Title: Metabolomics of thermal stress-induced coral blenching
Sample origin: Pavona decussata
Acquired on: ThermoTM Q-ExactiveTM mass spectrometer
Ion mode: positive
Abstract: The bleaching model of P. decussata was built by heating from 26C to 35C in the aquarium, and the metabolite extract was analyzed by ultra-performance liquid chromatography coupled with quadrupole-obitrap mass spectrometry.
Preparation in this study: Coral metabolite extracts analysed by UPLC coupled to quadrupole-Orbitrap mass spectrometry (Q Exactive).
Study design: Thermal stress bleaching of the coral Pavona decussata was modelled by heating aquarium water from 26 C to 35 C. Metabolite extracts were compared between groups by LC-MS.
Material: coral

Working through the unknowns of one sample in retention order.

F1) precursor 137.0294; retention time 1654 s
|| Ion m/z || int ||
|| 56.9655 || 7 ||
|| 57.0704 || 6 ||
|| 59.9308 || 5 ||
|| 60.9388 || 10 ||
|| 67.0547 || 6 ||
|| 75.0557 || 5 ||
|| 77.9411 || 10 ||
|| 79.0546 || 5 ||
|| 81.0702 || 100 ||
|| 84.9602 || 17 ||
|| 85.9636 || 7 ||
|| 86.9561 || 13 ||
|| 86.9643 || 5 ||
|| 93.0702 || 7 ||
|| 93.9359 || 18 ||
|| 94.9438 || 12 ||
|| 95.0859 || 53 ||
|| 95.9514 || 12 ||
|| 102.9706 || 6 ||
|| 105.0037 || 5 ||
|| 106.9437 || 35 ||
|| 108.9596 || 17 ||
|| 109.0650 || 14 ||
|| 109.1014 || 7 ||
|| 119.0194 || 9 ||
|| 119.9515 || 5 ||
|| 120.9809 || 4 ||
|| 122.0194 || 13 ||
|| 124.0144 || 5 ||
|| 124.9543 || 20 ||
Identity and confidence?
Formula: undetermined. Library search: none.

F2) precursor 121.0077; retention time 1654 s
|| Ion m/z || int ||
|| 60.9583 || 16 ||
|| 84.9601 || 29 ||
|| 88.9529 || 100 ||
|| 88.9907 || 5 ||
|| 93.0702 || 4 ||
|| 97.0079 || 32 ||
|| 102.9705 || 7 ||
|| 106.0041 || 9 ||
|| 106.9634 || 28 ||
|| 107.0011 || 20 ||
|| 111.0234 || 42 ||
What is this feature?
Probably not a sample metabolite as such: calcium adduct ion, CaC4H5N2+.

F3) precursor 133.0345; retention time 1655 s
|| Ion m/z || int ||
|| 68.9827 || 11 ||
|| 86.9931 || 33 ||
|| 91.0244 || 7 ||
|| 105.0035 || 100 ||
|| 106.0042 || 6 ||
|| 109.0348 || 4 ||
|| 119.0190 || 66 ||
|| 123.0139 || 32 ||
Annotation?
Probably not a sample metabolite as such: magnesium adduct ion, MgC3H9O4+.
